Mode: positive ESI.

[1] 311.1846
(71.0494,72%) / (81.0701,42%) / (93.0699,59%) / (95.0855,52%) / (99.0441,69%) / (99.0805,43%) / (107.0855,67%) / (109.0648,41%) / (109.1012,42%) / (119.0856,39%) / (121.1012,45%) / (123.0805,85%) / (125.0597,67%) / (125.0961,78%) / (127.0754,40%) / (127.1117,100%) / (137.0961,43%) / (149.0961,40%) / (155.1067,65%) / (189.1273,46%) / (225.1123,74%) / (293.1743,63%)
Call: Best ion formula, uncertain: C17H27O5+. (p = 0.87). RT = 2.5 min.
Peaks:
293.1743 C17H25O4+ (H2O lost)
225.1123 C12H17O4+ (C5H10O lost)
189.1273 C13H17O+
155.1067 C9H15O2+
149.0961 C10H13O+
137.0961 C9H13O+
127.1117 C8H15O+
127.0754 C7H11O2+
125.0597 C7H9O2+
119.0856 C9H11+
109.1012 C8H13+
109.0648 C7H9O+
107.0855 C8H11+
99.0805 C6H11O+
99.0441 C5H7O2+
95.0855 C7H11+
93.0699 C7H9+
81.0701 C6H9+
71.0494 C4H7O+

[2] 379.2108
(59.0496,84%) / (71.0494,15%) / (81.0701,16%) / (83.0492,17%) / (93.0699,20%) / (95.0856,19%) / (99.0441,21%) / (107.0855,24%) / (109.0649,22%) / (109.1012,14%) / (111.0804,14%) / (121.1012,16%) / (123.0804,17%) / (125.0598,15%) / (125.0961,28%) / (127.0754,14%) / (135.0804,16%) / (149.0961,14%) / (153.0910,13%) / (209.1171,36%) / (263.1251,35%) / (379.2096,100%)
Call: Best ion formula, uncertain: C19H32NaO6+. Another ion of the same compound would help confirm this. (p = 0.50). RT = 2.6 min.
Peaks:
379.2096 C19H32NaO6+ (precursor)
263.1251 C13H20NaO4+
209.1171 C12H17O3+
153.0910 C9H13O2+
149.0961 C10H13O+
127.0754 C7H11O2+
125.0598 C7H9O2+
111.0804 C7H11O+
109.1012 C8H13+
109.0649 C7H9O+
107.0855 C8H11+
99.0441 C5H7O2+
95.0856 C7H11+
93.0699 C7H9+
83.0492 C5H7O+
81.0701 C6H9+
71.0494 C4H7O+
59.0496 C3H7O+

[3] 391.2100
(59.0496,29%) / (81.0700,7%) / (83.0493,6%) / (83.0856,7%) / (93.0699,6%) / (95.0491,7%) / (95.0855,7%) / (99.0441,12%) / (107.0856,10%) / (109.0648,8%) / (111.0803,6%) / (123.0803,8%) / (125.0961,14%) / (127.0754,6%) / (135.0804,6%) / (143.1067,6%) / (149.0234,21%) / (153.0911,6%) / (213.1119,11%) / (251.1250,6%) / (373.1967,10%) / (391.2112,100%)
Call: Ion C22H31O6+, likely [M+H]+ of C22H30O6; structure open. A better scan would help confirm this. (p = 0.73). RT = 2.6 min.
Peaks:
391.2112 C22H31O6+ (precursor)
213.1119 C11H17O4+
153.0911 C9H13O2+
149.0234 C8H5O3+
143.1067 C8H15O2+
127.0754 C7H11O2+
111.0803 C7H11O+
109.0648 C7H9O+
107.0856 C8H11+
99.0441 C5H7O2+
95.0855 C7H11+
95.0491 C6H7O+
93.0699 C7H9+
83.0856 C6H11+
83.0493 C5H7O+
81.0700 C6H9+
59.0496 C3H7O+

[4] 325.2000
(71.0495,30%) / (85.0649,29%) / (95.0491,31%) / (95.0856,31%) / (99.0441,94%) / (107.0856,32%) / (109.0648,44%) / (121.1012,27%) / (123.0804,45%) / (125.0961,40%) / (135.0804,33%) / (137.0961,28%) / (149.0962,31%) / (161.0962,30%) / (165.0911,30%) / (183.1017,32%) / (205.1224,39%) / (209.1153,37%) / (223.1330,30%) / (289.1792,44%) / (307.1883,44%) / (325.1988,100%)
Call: Best ion formula, uncertain: C18H29O5+. (p = 0.88). RT = 2.6 min.
Peaks:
325.1988 C18H29O5+ (precursor)
289.1792 C18H25O3+ (2 H2O lost)
223.1330 C13H19O3+
205.1224 C13H17O2+
183.1017 C10H15O3+
165.0911 C10H13O2+
161.0962 C11H13O+
149.0962 C10H13O+
137.0961 C9H13O+
109.0648 C7H9O+
107.0856 C8H11+
99.0441 C5H7O2+
95.0856 C7H11+
95.0491 C6H7O+
85.0649 C5H9O+
71.0495 C4H7O+

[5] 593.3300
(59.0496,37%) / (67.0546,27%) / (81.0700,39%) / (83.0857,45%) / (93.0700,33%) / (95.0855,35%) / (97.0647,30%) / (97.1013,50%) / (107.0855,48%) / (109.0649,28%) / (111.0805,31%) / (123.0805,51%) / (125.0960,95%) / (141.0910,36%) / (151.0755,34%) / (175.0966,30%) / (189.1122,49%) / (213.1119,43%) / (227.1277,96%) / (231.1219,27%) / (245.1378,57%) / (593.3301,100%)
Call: Best ion formula, uncertain: C30H50NaO10+. Another ion of the same compound would help confirm this. (p = 0.73). RT = 3.1 min.
Peaks:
593.3301 C30H50NaO10+ (precursor)
245.1378 C12H21O5+
231.1219 C11H19O5+
227.1277 C12H19O4+
213.1119 C11H17O4+
189.1122 C9H17O4+
175.0966 C8H15O4+
151.0755 C9H11O2+
141.0910 C8H13O2+
111.0805 C7H11O+
109.0649 C7H9O+
107.0855 C8H11+
97.1013 C7H13+
97.0647 C6H9O+
95.0855 C7H11+
93.0700 C7H9+
83.0857 C6H11+
81.0700 C6H9+
67.0546 C5H7+
59.0496 C3H7O+

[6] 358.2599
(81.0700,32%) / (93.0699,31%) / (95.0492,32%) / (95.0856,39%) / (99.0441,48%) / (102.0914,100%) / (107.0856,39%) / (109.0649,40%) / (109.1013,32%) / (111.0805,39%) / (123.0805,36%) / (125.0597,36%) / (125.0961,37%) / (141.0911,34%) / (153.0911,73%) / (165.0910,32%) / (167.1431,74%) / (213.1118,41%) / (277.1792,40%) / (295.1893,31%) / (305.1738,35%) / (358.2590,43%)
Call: Best ion formula, uncertain: C19H36NO5+. (p = 0.81). RT = 2.5 min.
Peaks:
358.2590 C19H36NO5+ (precursor)
295.1893 C17H27O4+ (C2H9NO lost)
277.1792 C17H25O3+ (C2H11NO2 lost)
213.1118 C11H17O4+
167.1431 C11H19O+
165.0910 C10H13O2+
153.0911 C9H13O2+
141.0911 C8H13O2+
125.0597 C7H9O2+
111.0805 C7H11O+
109.1013 C8H13+
109.0649 C7H9O+
107.0856 C8H11+
99.0441 C5H7O2+
95.0856 C7H11+
95.0492 C6H7O+
93.0699 C7H9+
81.0700 C6H9+

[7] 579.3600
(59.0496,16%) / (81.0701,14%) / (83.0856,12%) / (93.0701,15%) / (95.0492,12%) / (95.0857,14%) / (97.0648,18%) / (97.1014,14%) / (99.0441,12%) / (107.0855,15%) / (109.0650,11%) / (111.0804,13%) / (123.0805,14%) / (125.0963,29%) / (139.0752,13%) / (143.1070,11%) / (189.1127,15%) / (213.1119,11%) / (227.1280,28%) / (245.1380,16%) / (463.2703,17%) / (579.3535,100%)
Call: Fragments with one fitting formula: 143.1070 C8H15O2+, 107.0855 C8H11+, 97.1014 C7H13+, 95.0857 C7H11+, 93.0701 C7H9+, 83.0856 C6H11+, 81.0701 C6H9+, 59.0496 C3H7O+. RT = 3.0 min

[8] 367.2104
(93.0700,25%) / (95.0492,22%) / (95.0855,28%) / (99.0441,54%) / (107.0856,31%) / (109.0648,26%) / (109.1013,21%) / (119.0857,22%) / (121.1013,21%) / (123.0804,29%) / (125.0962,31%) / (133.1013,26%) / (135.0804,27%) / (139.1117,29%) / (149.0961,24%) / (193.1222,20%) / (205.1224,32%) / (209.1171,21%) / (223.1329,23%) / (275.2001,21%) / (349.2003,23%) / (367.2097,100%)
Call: Best ion formula, uncertain: C20H31O6+. (p = 0.67). RT = 3.1 min.
Peaks:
367.2097 C20H31O6+ (precursor)
349.2003 C20H29O5+ (H2O lost)
275.2001 C18H27O2+ (C2H4O4 lost)
223.1329 C13H19O3+
209.1171 C12H17O3+
205.1224 C13H17O2+
193.1222 C12H17O2+
149.0961 C10H13O+
139.1117 C9H15O+
133.1013 C10H13+
119.0857 C9H11+
109.1013 C8H13+
109.0648 C7H9O+
107.0856 C8H11+
99.0441 C5H7O2+
95.0855 C7H11+
95.0492 C6H7O+
93.0700 C7H9+

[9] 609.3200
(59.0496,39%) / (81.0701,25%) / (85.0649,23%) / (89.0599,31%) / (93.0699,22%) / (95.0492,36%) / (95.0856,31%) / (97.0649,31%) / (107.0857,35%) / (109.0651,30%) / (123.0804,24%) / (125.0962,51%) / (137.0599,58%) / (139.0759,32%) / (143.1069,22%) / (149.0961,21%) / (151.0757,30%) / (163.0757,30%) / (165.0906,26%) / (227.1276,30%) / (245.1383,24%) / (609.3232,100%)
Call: Ranked ion formulas (unconfirmed): C32H50O9P+ (score 0.19, explains 100%). Fragments with one fitting formula: 109.0651 C7H9O+, 107.0857 C8H11+, 95.0856 C7H11+, 93.0699 C7H9+, 89.0599 C4H9O2+, 81.0701 C6H9+, 59.0496 C3H7O+. Possible markers: 89.0599 (polyethylene glycol unit). RT = 2.8 min

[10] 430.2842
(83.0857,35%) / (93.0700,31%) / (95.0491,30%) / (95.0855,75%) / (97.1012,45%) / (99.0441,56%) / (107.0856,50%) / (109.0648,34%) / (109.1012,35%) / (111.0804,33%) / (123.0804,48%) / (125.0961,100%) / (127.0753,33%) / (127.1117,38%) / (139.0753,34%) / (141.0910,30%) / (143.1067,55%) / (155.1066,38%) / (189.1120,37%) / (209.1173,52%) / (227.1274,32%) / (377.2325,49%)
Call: Fragments with one fitting formula: 109.1012 C8H13+, 107.0856 C8H11+, 97.1012 C7H13+, 95.0855 C7H11+, 93.0700 C7H9+, 83.0857 C6H11+. RT = 2.8 min

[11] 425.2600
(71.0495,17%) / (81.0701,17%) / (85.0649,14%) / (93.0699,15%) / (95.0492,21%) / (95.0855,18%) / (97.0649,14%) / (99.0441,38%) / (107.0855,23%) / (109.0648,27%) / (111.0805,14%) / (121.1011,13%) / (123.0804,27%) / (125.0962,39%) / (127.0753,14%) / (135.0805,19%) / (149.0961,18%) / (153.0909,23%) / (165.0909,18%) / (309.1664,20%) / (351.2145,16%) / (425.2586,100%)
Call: Fragments with one fitting formula: 107.0855 C8H11+, 95.0855 C7H11+, 93.0699 C7H9+, 81.0701 C6H9+, 71.0495 C4H7O+. RT = 2.6 min

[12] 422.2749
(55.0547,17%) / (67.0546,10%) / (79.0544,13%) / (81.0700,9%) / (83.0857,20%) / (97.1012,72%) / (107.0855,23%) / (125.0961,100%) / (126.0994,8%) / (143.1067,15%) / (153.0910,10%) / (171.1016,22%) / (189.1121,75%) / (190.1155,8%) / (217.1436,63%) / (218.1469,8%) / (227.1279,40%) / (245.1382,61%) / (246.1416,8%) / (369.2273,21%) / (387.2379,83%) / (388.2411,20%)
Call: Best ion formula, uncertain: C20H40NO8+. RT = 3.0 min.
Peaks:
387.2379 C20H35O7+ (H2O + NH3 lost)
369.2273 C20H33O6+ (2 H2O + NH3 lost)
245.1382 C12H21O5+
227.1279 C12H19O4+
217.1436 C11H21O4+
189.1121 C9H17O4+
171.1016 C9H15O3+
153.0910 C9H13O2+
143.1067 C8H15O2+
107.0855 C8H11+
97.1012 C7H13+
83.0857 C6H11+
81.0700 C6H9+
79.0544 C6H7+
67.0546 C5H7+
55.0547 C4H7+

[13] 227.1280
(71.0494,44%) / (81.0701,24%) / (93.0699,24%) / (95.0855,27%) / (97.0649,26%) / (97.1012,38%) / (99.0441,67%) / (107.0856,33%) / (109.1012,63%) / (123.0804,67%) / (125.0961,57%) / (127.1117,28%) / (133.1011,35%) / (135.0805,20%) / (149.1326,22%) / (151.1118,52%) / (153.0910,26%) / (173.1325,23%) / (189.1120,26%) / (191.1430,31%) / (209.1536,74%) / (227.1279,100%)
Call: The ion is C12H19O4+. (p = 0.98). RT = 3.1 min.
Peaks:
227.1279 C12H19O4+ (precursor)
189.1120 C9H17O4+ (C3H2 lost)
153.0910 C9H13O2+ (C3H6O2 lost)
151.1118 C10H15O+ (C2H4O3 lost)
149.1326 C11H17+ (CH2O4 lost)
133.1011 C10H13+ (C2H6O4 lost)
127.1117 C8H15O+
109.1012 C8H13+
107.0856 C8H11+
99.0441 C5H7O2+
97.1012 C7H13+
97.0649 C6H9O+
95.0855 C7H11+
93.0699 C7H9+
81.0701 C6H9+
71.0494 C4H7O+

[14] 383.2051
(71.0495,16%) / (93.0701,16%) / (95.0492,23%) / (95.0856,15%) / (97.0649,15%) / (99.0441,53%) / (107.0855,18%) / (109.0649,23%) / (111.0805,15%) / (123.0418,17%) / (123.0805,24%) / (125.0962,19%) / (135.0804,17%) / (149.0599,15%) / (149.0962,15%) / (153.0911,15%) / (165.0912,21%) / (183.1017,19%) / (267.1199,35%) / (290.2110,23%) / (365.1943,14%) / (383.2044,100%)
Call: Best ion formula, uncertain: C20H31O7+. Another ion of the same compound would help confirm this. (p = 0.71). RT = 2.5 min.
Peaks:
383.2044 C20H31O7+ (precursor)
365.1943 C20H29O6+ (H2O lost)
183.1017 C10H15O3+
165.0912 C10H13O2+
153.0911 C9H13O2+
149.0962 C10H13O+
149.0599 C9H9O2+
111.0805 C7H11O+
109.0649 C7H9O+
107.0855 C8H11+
99.0441 C5H7O2+
97.0649 C6H9O+
95.0856 C7H11+
95.0492 C6H7O+
93.0701 C7H9+
71.0495 C4H7O+

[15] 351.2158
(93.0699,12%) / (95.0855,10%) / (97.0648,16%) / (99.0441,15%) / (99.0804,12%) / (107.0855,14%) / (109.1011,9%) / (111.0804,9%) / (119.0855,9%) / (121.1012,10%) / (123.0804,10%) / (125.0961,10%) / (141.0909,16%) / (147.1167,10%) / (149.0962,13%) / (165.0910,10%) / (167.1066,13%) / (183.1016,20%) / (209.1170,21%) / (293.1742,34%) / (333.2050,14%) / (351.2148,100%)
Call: The ion is C20H31O5+. A better scan would help confirm this. (p = 0.95). RT = 2.8 min.
Peaks:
351.2148 C20H31O5+ (precursor)
333.2050 C20H29O4+ (H2O lost)
293.1742 C17H25O4+ (C3H6O lost)
209.1170 C12H17O3+
183.1016 C10H15O3+
167.1066 C10H15O2+
165.0910 C10H13O2+
149.0962 C10H13O+
147.1167 C11H15+
141.0909 C8H13O2+
119.0855 C9H11+
111.0804 C7H11O+
109.1011 C8H13+
107.0855 C8H11+
99.0804 C6H11O+
99.0441 C5H7O2+
97.0648 C6H9O+
95.0855 C7H11+
93.0699 C7H9+

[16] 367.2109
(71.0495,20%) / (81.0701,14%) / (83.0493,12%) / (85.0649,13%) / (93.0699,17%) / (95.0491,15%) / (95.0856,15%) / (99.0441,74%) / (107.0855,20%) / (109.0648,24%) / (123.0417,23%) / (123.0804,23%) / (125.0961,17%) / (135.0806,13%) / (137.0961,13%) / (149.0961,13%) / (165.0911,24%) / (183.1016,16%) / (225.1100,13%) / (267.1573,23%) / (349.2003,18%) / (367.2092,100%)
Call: Best ion formula, uncertain: C20H31O6+. (p = 0.67). RT = 2.7 min.
Peaks:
367.2092 C20H31O6+ (precursor)
349.2003 C20H29O5+ (H2O lost)
183.1016 C10H15O3+
165.0911 C10H13O2+
149.0961 C10H13O+
137.0961 C9H13O+
109.0648 C7H9O+
107.0855 C8H11+
99.0441 C5H7O2+
95.0856 C7H11+
95.0491 C6H7O+
93.0699 C7H9+
85.0649 C5H9O+
83.0493 C5H7O+
81.0701 C6H9+
71.0495 C4H7O+

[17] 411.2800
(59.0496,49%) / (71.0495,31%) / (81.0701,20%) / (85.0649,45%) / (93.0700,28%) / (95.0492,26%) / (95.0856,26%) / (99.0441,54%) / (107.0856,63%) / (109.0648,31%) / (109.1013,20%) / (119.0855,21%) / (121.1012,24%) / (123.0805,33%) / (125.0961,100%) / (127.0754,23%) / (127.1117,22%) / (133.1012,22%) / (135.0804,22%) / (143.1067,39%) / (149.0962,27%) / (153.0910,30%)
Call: Fragments with one fitting formula: 133.1012 C10H13+, 119.0855 C9H11+, 109.1013 C8H13+, 107.0856 C8H11+, 95.0856 C7H11+, 93.0700 C7H9+, 81.0701 C6H9+, 71.0495 C4H7O+, 59.0496 C3H7O+. RT = 2.9 min

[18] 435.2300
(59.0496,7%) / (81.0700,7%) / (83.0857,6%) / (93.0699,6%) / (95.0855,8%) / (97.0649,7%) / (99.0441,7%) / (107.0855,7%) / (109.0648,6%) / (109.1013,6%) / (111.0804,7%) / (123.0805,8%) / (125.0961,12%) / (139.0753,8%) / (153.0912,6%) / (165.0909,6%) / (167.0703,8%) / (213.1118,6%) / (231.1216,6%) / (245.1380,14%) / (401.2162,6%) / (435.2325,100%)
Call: Best ion formula, uncertain: C26H36KO3+. Another ion of the same compound would help confirm this. (p = 0.69). RT = 2.7 min.
Peaks:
435.2325 C26H36KO3+ (precursor)
167.0703 C9H11O3+
165.0909 C10H13O2+
153.0912 C9H13O2+
139.0753 C8H11O2+
111.0804 C7H11O+
109.1013 C8H13+
109.0648 C7H9O+
107.0855 C8H11+
99.0441 C5H7O2+
97.0649 C6H9O+
95.0855 C7H11+
93.0699 C7H9+
83.0857 C6H11+
81.0700 C6H9+
59.0496 C3H7O+

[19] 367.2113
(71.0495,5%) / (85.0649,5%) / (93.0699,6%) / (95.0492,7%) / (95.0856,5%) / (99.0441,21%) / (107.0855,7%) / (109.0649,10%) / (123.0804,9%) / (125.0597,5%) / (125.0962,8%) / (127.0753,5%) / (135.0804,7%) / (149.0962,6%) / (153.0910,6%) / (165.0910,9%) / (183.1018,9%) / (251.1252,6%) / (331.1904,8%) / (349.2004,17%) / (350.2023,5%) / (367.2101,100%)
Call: Best ion formula, uncertain: C18H32NaO6+. (p = 0.77). RT = 2.5 min.
Peaks:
367.2101 C18H32NaO6+ (precursor)
349.2004 C18H30NaO5+ (H2O lost)
251.1252 C12H20NaO4+
183.1018 C10H15O3+
165.0910 C10H13O2+
153.0910 C9H13O2+
149.0962 C10H13O+
127.0753 C7H11O2+
125.0597 C7H9O2+
109.0649 C7H9O+
107.0855 C8H11+
99.0441 C5H7O2+
95.0856 C7H11+
95.0492 C6H7O+
93.0699 C7H9+
85.0649 C5H9O+
71.0495 C4H7O+

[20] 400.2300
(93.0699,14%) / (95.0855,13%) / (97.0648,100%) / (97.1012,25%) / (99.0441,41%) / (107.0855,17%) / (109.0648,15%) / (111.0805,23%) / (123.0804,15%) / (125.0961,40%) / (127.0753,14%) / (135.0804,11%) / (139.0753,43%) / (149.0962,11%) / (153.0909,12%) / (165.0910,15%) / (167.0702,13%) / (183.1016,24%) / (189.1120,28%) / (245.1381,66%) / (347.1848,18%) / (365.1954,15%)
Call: Best ion formula, uncertain: C20H34NO7+. A better scan would help confirm this. (p = 0.56). RT = 2.6 min.
Peaks:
365.1954 C20H29O6+ (H2O + NH3 lost)
347.1848 C20H27O5+ (2 H2O + NH3 lost)
245.1381 C12H21O5+
189.1120 C9H17O4+
183.1016 C10H15O3+
167.0702 C9H11O3+
165.0910 C10H13O2+
153.0909 C9H13O2+
149.0962 C10H13O+
139.0753 C8H11O2+
127.0753 C7H11O2+
111.0805 C7H11O+
109.0648 C7H9O+
107.0855 C8H11+
99.0441 C5H7O2+
97.1012 C7H13+
97.0648 C6H9O+
95.0855 C7H11+
93.0699 C7H9+

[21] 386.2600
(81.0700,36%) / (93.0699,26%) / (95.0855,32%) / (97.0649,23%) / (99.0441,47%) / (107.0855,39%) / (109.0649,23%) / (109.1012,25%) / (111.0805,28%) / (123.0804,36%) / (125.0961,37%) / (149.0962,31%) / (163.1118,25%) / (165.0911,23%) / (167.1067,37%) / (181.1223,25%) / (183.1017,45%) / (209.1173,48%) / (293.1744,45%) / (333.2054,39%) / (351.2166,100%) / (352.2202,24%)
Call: Fragments with one fitting formula: 109.1012 C8H13+, 107.0855 C8H11+, 95.0855 C7H11+, 93.0699 C7H9+, 81.0700 C6H9+. RT = 2.9 min

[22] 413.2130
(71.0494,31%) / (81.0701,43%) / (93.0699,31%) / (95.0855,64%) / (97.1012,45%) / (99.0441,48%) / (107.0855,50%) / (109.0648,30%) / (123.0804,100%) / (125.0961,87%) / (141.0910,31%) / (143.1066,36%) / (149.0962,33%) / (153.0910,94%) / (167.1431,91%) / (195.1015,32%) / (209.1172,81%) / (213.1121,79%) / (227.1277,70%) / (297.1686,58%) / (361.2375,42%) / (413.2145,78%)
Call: Best ion formula, uncertain: C19H34NaO8+. A better scan would help confirm this. (p = 0.58). RT = 3.0 min.
Peaks:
413.2145 C19H34NaO8+ (precursor)
227.1277 C12H19O4+
213.1121 C11H17O4+
209.1172 C12H17O3+
195.1015 C11H15O3+
167.1431 C11H19O+
153.0910 C9H13O2+
149.0962 C10H13O+
143.1066 C8H15O2+
141.0910 C8H13O2+
109.0648 C7H9O+
107.0855 C8H11+
99.0441 C5H7O2+
97.1012 C7H13+
95.0855 C7H11+
93.0699 C7H9+
81.0701 C6H9+
71.0494 C4H7O+

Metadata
Species: Homo sapiens
Acquired on: Q Exactive
Method: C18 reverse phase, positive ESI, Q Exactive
Extract: ethanol-water (9:1)
Time: day 2
Material: arm skin swab
MassIVE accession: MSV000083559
